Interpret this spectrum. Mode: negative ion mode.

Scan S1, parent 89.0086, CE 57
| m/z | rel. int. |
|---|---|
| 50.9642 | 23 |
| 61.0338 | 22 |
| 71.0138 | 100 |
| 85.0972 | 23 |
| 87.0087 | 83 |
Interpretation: No confident match or formula. The spectrum may be mixed. It comes off at 3.8 min.

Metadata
Sample origin: Homo sapiens
Mass spectrometer: Thermo Q Exactive HF hybrid Orbitrap
Study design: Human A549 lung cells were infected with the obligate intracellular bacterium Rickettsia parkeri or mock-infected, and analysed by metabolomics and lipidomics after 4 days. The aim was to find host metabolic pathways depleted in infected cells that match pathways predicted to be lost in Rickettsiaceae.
Material: A549 cells
Strain: A549
Treatment: mock infection (DMEM only)
Time: 4 days
This injection: genotype: Human
Data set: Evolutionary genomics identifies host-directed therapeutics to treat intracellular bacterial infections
